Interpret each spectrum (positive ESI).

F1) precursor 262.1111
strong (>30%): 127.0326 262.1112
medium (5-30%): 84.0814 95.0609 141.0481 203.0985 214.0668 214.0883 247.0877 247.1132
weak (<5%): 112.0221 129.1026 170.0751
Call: Low-mass fragments fit 95.0609 C5H7N2+, 84.0814 C5H10N+. RT 43 s.

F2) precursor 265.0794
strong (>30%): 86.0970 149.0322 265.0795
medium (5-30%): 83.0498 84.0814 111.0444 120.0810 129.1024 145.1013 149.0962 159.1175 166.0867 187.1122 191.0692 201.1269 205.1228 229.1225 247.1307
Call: C10H14N2NaO5+; most likely C10H14N2O5 as [M+Na]+. No structure assigned. RT 82 s.
Candidates for C10H14N2O5 [M+Na]+, with the chance of each: Thymidine, Cc1cn(C2CC(O)C(CO)O2)c(=O)[nH]c1=O, p=0.34; 5-Methyl-3-deoxyuridine, Cc1cn(C2OC(CO)CC2O)c(=O)[nH]c1=O, p=0.06; not listed, p=0.60
Fragment ions: 265.0795 = C10H14N2NaO5+ (precursor); 166.0867 = C9H12NO2+; 149.0322 = C5H6N2NaO2+; 129.1024 = C6H13N2O+; 120.0810 = C8H10N+; 111.0444 = C6H7O2+; 86.0970 = C5H12N+; 84.0814 = C5H10N+; 83.0498 = C5H7O+

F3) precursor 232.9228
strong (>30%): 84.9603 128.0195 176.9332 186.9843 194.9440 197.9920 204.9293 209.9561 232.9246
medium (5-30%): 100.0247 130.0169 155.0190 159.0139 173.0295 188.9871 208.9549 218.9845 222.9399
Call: Likely inorganic or metal-containing ion. A better scan would help confirm this. RT 33 s.

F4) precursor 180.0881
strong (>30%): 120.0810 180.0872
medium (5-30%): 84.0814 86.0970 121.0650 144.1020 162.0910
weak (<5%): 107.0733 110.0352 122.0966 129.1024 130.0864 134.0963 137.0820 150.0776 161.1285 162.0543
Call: Tentative composition C7H10N5O+. A better scan would help confirm this. RT 65 s.

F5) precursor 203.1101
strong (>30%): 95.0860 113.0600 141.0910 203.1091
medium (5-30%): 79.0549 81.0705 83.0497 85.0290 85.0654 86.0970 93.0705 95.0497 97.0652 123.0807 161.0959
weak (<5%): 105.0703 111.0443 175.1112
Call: Low-mass fragments fit 141.0910 C8H13O2+, 113.0600 C6H9O2+, 97.0652 C6H9O+, 95.0860 C7H11+, 85.0654 C5H9O+, 85.0290 C4H5O2+, 83.0497 C5H7O+, 81.0705 C6H9+. RT 81 s.

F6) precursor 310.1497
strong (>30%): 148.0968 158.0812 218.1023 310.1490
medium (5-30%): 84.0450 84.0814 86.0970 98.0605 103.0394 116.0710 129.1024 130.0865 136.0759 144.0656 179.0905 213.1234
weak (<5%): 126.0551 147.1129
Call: Tentative formulas, best first: C12H24NO8+ 0.76. If C12H24NO8+: assigned ions: 218.1023 C9H16NO5+, 158.0812 C7H12NO3+, 103.0394 C4H7O3+. Neutral losses: C6H10O5 to 148.0968, C6H12O6 to 130.0865. RT 57 s.

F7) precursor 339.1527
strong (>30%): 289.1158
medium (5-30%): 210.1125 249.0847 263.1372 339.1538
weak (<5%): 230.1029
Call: Tentative composition C14H24N2NaO6+. This ion alone may not settle the call. RT 74 s.
Fragment ions: 339.1538 = C14H24N2NaO6+ (precursor); 263.1372 = C12H20N2NaO3+; 249.0847 = C10H14N2NaO4+; 230.1029 = C10H16NO5+; 210.1125 = C11H16NO3+

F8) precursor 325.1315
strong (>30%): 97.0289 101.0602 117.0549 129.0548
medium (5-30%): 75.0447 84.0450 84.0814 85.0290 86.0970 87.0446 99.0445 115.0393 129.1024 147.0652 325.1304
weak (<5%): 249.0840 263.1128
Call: Tentative formulas, best first: C15H22N2O4P+ 0.16. Low-mass fragments fit 129.1024 C6H13N2O+, 129.0548 C6H9O3+, 117.0549 C5H9O3+, 115.0393 C5H7O3+, 101.0602 C5H9O2+, 99.0445 C5H7O2+, 97.0289 C5H5O2+, 87.0446 C4H7O2+, 86.0970 C5H12N+, 85.0290 C4H5O2+, 84.0814 C5H10N+, 84.0450 C4H6NO+, 75.0447 C3H7O2+. RT 54 s.

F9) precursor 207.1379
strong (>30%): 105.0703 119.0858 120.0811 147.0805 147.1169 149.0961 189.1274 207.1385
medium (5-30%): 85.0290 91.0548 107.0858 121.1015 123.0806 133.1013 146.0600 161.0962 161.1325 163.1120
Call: Neutral losses: H2O to 189.1274, CH2O2 to 161.1325, C2H6O to 161.0962, C2H4O2 to 147.1169. Low-mass fragments fit 163.1120 C11H15O+, 161.1325 C12H17+, 149.0961 C10H13O+, 147.1169 C11H15+, 123.0806 C8H11O+, 119.0858 C9H11+, 107.0858 C8H11+, 105.0703 C8H9+, 91.0548 C7H7+, 85.0290 C4H5O2+. Commonly read as 91.0548 (benzyl or tropylium), though other structures fit. RT 82 s.

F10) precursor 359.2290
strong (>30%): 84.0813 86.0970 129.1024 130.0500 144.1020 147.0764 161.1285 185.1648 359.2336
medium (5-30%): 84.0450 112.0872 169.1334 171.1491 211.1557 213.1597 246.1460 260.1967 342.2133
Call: Low-mass fragments fit 171.1491 C9H19N2O+, 169.1334 C9H17N2O+, 161.1285 C7H17N2O2+, 147.0764 C5H11N2O3+, 144.1020 C7H14NO2+, 130.0500 C5H8NO3+, 129.1024 C6H13N2O+, 112.0872 C5H10N3+, 86.0970 C5H12N+, 84.0813 C5H10N+, 84.0450 C4H6NO+. Commonly read as 86.0970 (leucine or isoleucine immonium), 84.0813 (lysine or pipecolate immonium), 84.0450 (glutamate or glutamine fragment), though other structures fit. RT 68 s.

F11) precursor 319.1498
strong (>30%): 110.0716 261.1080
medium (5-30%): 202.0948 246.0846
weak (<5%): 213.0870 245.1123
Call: Tentative composition C13H23N2O7+. This ion alone may not settle the call. RT 47 s.
Fragment ions: 261.1080 = C10H17N2O6+; 213.0870 = C9H13N2O4+

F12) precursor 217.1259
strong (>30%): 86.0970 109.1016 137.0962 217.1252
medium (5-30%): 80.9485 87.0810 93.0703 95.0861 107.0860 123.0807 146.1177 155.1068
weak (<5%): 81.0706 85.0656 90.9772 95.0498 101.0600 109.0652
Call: Low-mass fragments fit 155.1068 C9H15O2+, 109.1016 C8H13+, 101.0600 C5H9O2+, 95.0861 C7H11+, 87.0810 C5H11O+, 81.0706 C6H9+. RT 79 s.

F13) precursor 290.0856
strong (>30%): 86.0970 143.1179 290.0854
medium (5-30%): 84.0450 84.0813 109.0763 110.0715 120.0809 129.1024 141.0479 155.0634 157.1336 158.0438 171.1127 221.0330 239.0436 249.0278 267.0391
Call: Tentative composition C10H13N5NaO4+. This ion alone may not settle the call. RT 52 s.

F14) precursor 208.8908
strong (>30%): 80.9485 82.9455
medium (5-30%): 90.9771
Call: Likely inorganic or metal-containing ion. RT 37 s.

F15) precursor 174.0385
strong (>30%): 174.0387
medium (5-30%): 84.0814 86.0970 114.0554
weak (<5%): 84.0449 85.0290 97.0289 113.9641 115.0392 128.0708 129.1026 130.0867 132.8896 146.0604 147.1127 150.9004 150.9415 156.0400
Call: Tentative composition C5H5N5NaO+. This ion alone may not settle the call. RT 42 s.

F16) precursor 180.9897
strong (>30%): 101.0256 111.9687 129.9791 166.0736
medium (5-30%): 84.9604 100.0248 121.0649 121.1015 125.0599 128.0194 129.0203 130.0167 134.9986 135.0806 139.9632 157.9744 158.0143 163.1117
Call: Unassigned. RT 33 s.

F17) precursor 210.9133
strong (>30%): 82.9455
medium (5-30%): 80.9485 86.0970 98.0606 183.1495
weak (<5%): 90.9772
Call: No confident match or formula. RT 36 s.

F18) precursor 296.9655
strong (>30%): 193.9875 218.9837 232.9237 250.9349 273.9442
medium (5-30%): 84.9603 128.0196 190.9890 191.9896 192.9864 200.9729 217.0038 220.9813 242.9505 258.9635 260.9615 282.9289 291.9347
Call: Likely inorganic or metal-containing ion. RT 34 s.

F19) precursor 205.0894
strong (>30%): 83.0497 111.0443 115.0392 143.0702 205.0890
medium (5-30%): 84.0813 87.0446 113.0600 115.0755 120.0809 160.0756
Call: Tentative formulas, best first: C9H17O3S+ 0.75. If C9H17O3S+: fragments: 143.0702 C7H11O3+, 115.0755 C6H11O2+, 115.0392 C5H7O3+, 113.0600 C6H9O2+, 111.0443 C6H7O2+, 87.0446 C4H7O2+, 83.0497 C5H7O+. RT 58 s.

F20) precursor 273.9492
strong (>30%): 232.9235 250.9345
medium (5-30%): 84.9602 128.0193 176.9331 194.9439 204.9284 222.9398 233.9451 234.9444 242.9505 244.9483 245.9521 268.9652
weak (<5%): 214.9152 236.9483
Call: Likely inorganic or metal-containing ion. RT 34 s.

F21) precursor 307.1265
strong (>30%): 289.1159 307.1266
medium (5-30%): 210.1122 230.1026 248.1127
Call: C13H20N2NaO5+; most likely C13H20N2O5 as [M+Na]+. No structure assigned. RT 73 s.
Candidates for C13H20N2O5 [M+Na]+, with the chance of each: Palythene, CC=CNC1=C(OC)C(=NCC(=O)O)CC(O)(CO)C1, p=0.19; COC1=C(NCC(=O)O)CCCCCC1=NCC(=O)O, p=0.05; not listed, p=0.76
Fragment ions: 307.1266 = C13H20N2NaO5+ (precursor); 289.1159 = C13H18N2NaO4+; 230.1026 = C10H16NO5+; 210.1122 = C11H16NO3+

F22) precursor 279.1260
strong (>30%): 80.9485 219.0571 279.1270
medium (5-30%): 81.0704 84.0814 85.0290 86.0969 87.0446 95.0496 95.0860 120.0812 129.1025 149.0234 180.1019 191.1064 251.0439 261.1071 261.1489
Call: Low-mass fragments fit 120.0812 C8H10N+, 95.0860 C7H11+, 95.0496 C6H7O+, 87.0446 C4H7O2+, 86.0969 C5H12N+, 85.0290 C4H5O2+, 84.0814 C5H10N+, 81.0704 C6H9+. Commonly read as 120.0812 (phenylalanine immonium), 86.0969 (leucine or isoleucine immonium), 84.0814 (lysine or pipecolate immonium), though other structures fit. RT 48 s.

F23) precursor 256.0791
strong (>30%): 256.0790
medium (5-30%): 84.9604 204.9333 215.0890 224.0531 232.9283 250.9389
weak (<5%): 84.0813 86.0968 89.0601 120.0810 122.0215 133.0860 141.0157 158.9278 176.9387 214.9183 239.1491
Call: Tentative composition C9H15NNaO6+. This ion alone may not settle the call. RT 86 s.

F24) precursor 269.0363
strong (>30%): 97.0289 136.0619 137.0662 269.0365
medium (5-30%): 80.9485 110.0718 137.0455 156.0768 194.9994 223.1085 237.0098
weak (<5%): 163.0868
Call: Neutral losses: CH4O to 237.0098. RT 45 s.

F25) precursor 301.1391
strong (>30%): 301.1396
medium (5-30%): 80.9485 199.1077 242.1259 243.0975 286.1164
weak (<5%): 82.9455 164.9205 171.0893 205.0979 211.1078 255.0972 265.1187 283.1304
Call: C13H21N2O6+; most likely C13H20N2O6 as [M+H]+. No structure assigned. RT 40 s.
Fragment ions: 301.1396 = C13H21N2O6+ (precursor); 286.1164 = C12H18N2O6+•; 265.1187 = C13H17N2O4+; 255.0972 = C11H15N2O5+; 243.0975 = C10H15N2O5+; 242.1259 = C11H18N2O4+•; 211.1078 = C10H15N2O3+; 205.0979 = C11H13N2O2+; 199.1077 = C9H15N2O3+

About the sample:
Source given for the study: environmental samples
Instrument: Q Exactive
Run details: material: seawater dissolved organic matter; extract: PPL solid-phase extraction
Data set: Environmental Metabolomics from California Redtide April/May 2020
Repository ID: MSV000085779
